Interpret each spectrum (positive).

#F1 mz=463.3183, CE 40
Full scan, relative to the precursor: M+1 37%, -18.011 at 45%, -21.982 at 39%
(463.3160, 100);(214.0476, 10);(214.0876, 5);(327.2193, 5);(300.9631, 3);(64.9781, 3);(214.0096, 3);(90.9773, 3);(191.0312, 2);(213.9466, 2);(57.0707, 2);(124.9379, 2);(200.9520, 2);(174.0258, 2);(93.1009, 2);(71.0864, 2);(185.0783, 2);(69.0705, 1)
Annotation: By mass alone: 71.0864 C5H11+, 69.0705 C5H9+, 57.0707 C4H9+. It comes off at 612 s.

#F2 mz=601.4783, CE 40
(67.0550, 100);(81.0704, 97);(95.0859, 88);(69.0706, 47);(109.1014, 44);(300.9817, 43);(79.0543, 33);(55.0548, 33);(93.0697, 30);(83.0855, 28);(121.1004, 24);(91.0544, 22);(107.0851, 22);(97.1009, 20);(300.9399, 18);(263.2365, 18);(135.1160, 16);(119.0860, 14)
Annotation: Best ion formula, uncertain: C36H66NaO5+. The spectrum may be mixed. It comes off at 612 s.
Fragment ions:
55.0548: C4H7+
67.0550: C5H7+
69.0706: C5H9+
79.0543: C6H7+
81.0704: C6H9+
83.0855: C6H11+
91.0544: C7H7+
93.0697: C7H9+
95.0859: C7H11+
97.1009: C7H13+
107.0851: C8H11+
109.1014: C8H13+
119.0860: C9H11+

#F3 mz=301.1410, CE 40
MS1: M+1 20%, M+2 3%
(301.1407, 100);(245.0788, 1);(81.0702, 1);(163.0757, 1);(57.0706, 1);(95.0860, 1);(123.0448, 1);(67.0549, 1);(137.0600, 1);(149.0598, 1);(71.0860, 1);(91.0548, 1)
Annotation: Best ion formula, uncertain: C16H22NaO4+. Confidence 0.82. It comes off at 613 s.
Fragment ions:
57.0706: C4H9+
67.0549: C5H7+
71.0860: C5H11+
81.0702: C6H9+
91.0548: C7H7+
95.0860: C7H11+
123.0448: C7H7O2+
137.0600: C8H9O2+
149.0598: C9H9O2+
163.0757: C10H11O2+
245.0788: C12H14NaO4+
301.1407: C16H22NaO4+ (precursor)

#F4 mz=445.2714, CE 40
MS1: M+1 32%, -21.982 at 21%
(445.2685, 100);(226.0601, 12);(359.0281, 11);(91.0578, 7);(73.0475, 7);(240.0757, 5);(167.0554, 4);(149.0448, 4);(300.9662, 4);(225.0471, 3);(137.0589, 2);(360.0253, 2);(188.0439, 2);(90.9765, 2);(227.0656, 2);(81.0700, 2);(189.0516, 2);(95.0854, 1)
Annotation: By mass alone: 95.0854 C7H11+, 81.0700 C6H9+. It comes off at 613 s.

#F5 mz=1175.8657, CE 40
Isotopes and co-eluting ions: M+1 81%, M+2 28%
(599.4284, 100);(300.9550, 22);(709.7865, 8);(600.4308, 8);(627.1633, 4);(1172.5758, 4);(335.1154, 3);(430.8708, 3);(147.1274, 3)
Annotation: Best ion formula, uncertain: C70H120NaO12+. Another ion of the same compound would help confirm this. Much of the strong signal is not assigned to this ion. It comes off at 613 s.

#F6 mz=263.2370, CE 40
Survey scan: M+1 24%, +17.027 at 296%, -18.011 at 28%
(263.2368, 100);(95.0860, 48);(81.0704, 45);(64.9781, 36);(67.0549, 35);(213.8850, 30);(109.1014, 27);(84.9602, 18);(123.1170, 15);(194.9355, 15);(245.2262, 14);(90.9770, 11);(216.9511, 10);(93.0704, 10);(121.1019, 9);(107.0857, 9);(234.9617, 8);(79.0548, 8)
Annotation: Composition C18H31O+; not identified further. Confidence 1.00. It comes off at 613 s.
Fragment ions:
67.0549: C5H7+
79.0548: C6H7+
81.0704: C6H9+
93.0704: C7H9+
95.0860: C7H11+
107.0857: C8H11+
109.1014: C8H13+
121.1019: C9H13+
123.1170: C9H15+
245.2262: C18H29+
263.2368: C18H31O+ (precursor)

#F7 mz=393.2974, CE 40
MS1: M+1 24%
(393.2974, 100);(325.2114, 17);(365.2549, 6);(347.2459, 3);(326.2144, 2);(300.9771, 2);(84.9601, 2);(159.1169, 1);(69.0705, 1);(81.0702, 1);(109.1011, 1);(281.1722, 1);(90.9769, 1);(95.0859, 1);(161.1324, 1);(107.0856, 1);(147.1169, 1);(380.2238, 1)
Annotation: Composition C22H42NaO4+; not identified further. A better scan would help confirm this. It comes off at 613 s.

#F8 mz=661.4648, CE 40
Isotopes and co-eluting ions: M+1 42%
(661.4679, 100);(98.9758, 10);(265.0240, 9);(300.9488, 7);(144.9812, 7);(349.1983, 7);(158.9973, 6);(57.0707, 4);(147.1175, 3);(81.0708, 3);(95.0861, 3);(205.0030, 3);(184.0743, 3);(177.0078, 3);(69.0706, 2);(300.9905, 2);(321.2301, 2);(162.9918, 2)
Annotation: C37H66NaO8+; most likely C37H66O8 as [M+Na]+. No structure assigned. It comes off at 614 s.

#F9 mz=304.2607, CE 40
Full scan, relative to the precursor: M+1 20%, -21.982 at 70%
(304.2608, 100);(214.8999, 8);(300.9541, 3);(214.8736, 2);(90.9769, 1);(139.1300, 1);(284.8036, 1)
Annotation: Best ion formula, uncertain: C18H35NNaO+. May be an in-source fragment. It comes off at 614 s.

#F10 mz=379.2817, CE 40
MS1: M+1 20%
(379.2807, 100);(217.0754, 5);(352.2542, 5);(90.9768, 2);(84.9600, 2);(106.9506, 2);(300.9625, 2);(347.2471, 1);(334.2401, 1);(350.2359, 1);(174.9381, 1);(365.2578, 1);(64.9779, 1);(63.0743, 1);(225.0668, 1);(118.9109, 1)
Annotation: Best ion formula, uncertain: C21H40NaO4+. Another ion of the same compound would help confirm this. It comes off at 614 s.

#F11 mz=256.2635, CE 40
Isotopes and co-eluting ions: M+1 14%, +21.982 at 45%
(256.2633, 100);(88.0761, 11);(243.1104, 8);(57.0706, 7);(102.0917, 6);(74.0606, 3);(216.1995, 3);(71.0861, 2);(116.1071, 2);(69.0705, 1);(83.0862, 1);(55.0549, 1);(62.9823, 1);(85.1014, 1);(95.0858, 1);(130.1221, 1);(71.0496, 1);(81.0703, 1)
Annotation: Likely Palmitamide, CCCCCCCCCCCCCCCC(N)=O or a close isomer (C16H33NO, [M+H]+). Confidence 0.85. It comes off at 614 s.
Fragment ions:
55.0549: C4H7+
57.0706: C4H9+
69.0705: C5H9+
71.0496: C4H7O+
71.0861: C5H11+
74.0606: C3H8NO+
81.0703: C6H9+
83.0862: C6H11+
85.1014: C6H13+
88.0761: C4H10NO+
95.0858: C7H11+
102.0917: C5H12NO+
116.1071: C6H14NO+
130.1221: C7H16NO+
256.2633: C16H34NO+ (precursor)
Candidates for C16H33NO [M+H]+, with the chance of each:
85% Palmitamide, CCCCCCCCCCCCCCCC(N)=O
15% not listed

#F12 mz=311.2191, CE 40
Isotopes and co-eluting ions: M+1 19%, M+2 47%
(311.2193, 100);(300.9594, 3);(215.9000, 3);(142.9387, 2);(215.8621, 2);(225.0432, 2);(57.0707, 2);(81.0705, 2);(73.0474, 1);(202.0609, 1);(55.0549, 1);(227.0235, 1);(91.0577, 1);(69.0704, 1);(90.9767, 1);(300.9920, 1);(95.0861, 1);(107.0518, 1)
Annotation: By mass alone: 95.0861 C7H11+, 81.0705 C6H9+, 69.0704 C5H9+, 57.0707 C4H9+, 55.0549 C4H7+. It comes off at 614 s.

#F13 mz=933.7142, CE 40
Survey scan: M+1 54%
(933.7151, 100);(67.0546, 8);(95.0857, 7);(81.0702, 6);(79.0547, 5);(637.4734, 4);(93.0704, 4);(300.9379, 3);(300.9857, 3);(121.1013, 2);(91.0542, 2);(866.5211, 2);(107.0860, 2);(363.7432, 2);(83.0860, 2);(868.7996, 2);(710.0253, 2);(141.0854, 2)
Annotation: Best ion formula, uncertain: C57H98NaO8+. Another ion of the same compound would help confirm this. Confidence 0.69. It comes off at 614 s.
Fragment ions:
67.0546: C5H7+
79.0547: C6H7+
81.0702: C6H9+
83.0860: C6H11+
91.0542: C7H7+
93.0704: C7H9+
95.0857: C7H11+
107.0860: C8H11+
121.1013: C9H13+
933.7151: C57H98NaO8+ (precursor)

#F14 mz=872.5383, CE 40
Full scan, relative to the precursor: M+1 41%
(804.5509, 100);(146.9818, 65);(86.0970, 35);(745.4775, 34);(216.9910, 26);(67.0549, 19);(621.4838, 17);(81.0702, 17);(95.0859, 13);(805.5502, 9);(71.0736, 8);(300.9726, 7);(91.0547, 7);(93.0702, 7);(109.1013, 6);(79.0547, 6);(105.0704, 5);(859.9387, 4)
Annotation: By mass alone: 109.1013 C8H13+, 95.0859 C7H11+, 93.0702 C7H9+, 91.0547 C7H7+, 86.0970 C5H12N+, 81.0702 C6H9+, 79.0547 C6H7+, 67.0549 C5H7+. It comes off at 614 s.

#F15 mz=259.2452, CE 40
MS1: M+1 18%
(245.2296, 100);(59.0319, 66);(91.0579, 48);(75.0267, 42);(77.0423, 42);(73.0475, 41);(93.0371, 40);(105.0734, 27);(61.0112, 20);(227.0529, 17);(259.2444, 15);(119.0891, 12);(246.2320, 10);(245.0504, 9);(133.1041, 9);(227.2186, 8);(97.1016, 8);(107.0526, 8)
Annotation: Not annotated. It comes off at 615 s.

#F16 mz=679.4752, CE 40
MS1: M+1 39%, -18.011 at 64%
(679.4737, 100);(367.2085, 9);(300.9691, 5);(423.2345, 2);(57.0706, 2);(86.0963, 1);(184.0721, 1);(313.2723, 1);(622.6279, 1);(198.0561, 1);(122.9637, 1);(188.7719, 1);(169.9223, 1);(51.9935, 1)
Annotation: By mass alone: 86.0963 C5H12N+, 57.0706 C4H9+. It comes off at 615 s.

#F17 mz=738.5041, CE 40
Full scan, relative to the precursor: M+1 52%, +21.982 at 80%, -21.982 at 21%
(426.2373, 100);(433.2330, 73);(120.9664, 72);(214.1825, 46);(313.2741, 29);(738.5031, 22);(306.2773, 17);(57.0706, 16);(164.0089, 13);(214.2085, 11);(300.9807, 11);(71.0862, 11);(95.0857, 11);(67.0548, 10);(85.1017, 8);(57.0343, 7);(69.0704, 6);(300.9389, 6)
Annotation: C39H74NNaO8P+; most likely C39H74NO8P as [M+Na]+. No structure assigned. Confidence 0.76. It comes off at 615 s.
Fragment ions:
57.0343: C3H5O+
57.0706: C4H9+
67.0548: C5H7+
69.0704: C5H9+
71.0862: C5H11+
85.1017: C6H13+
95.0857: C7H11+
164.0089: C2H8NNaO4P+
306.2773: C18H37NNaO+
313.2741: C19H37O3+
426.2373: C20H38NNaO5P+
433.2330: C19H39NaO7P+
738.5031: C39H74NNaO8P+ (precursor)
Candidates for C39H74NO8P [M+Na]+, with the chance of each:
30% LNAPE 16:0/N-18:2, CCCCCC=CCC=CCCCCCCCC(=O)NCCOP(=O)(O)OCC(O)COC(=O)CCCCCCCCCCCCCCC
14% CCCCCC=CCC=CCCCCCCCC(=O)NCCOP(=O)(O)OCC(COCCCCCCCCCCC(C)C)OC(=O)CC
4% CCCCCC=CCC=CCCCCCCCC(=O)NCCOP(=O)(O)OCC(COCCCCCCCCCCCCCC)OC(C)=O
52% not listed

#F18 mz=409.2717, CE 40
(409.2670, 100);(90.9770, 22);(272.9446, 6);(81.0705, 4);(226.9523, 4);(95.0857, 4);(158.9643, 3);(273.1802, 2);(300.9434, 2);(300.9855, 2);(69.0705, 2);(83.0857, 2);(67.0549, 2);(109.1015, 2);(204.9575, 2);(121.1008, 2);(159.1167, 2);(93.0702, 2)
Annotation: By mass alone: 159.1167 C12H15+, 121.1008 C9H13+, 109.1015 C8H13+, 95.0857 C7H11+, 93.0702 C7H9+, 83.0857 C6H11+, 81.0705 C6H9+, 69.0705 C5H9+, 67.0549 C5H7+. The spectrum may be mixed. It comes off at 616 s.

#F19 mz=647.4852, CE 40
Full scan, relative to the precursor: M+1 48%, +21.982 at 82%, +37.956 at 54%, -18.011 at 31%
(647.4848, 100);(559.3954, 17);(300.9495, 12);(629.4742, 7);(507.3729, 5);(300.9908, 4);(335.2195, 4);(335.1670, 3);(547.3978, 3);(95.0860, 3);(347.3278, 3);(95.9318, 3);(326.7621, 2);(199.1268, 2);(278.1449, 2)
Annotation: Precursor loses H2O to 629.4742. By mass alone: 95.0860 C7H11+. It comes off at 616 s.

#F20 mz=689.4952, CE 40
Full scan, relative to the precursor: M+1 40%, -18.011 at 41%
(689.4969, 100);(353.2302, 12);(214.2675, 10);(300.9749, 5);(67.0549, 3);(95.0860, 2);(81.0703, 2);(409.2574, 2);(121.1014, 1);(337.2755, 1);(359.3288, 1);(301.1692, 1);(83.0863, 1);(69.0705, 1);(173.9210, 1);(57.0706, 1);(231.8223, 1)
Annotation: C39H70NaO8+; most likely C39H70O8 as [M+Na]+. No structure assigned. Confidence 0.82. It comes off at 616 s.
Fragment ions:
57.0706: C4H9+
67.0549: C5H7+
69.0705: C5H9+
81.0703: C6H9+
83.0863: C6H11+
95.0860: C7H11+
121.1014: C9H13+
337.2755: C21H37O3+
353.2302: C18H34NaO5+
359.3288: C23H44NaO+
409.2574: C21H38NaO6+
689.4969: C39H70NaO8+ (precursor)

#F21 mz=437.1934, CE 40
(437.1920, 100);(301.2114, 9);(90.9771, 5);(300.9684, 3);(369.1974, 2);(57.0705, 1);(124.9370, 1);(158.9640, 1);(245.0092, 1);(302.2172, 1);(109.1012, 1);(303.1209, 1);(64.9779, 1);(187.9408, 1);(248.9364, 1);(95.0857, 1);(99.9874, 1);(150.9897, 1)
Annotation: By mass alone: 109.1012 C8H13+, 95.0857 C7H11+, 57.0705 C4H9+. The spectrum may be mixed. It comes off at 616 s.

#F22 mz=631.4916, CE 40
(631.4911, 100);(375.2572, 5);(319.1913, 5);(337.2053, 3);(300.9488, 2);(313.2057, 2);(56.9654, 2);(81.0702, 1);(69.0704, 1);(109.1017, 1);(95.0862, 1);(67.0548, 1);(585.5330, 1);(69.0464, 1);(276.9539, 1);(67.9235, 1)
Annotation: Composition C37H68NaO6+; not identified further. A better scan would help confirm this. The spectrum may be mixed. It comes off at 618 s.

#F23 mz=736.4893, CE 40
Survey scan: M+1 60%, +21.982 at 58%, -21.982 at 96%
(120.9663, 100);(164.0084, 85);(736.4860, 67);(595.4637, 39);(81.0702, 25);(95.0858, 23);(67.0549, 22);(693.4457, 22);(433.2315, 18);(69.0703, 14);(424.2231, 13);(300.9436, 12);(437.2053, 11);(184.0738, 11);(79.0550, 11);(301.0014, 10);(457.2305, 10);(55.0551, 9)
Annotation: By mass alone: 95.0858 C7H11+, 81.0702 C6H9+, 79.0550 C6H7+, 69.0703 C5H9+, 67.0549 C5H7+, 55.0551 C4H7+. It comes off at 618 s.

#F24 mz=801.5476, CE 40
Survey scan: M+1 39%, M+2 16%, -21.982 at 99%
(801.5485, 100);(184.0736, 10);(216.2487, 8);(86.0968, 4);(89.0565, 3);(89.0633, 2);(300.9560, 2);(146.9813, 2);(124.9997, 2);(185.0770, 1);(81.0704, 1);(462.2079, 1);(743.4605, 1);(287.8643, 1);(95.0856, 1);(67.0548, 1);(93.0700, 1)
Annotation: By mass alone: 95.0856 C7H11+, 93.0700 C7H9+, 86.0968 C5H12N+, 81.0704 C6H9+, 67.0548 C5H7+. It comes off at 619 s.

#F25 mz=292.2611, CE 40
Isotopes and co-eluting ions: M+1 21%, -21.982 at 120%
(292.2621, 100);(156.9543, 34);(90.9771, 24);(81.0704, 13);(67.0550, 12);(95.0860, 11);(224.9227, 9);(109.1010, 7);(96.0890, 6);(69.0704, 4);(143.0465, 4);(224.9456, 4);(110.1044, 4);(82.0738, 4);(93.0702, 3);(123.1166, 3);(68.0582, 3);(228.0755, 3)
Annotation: Best ion formula, uncertain: C17H35NNaO+. Another ion of the same compound would help confirm this. It comes off at 619 s.

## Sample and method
Species: Triticum aestivum
Instrument: Thermo Q Exactive HF-X Orbitrap
Material: grain
Extract: 80% methanol
Method: positive polarity, C18
Strain: Zhengmai 7698
Sample metadata: chromatography: Reversed phase; Thermo Hypersil GOLD C18 (100 x 2.1mm, 1.9um); sample source: wheat grains
Project: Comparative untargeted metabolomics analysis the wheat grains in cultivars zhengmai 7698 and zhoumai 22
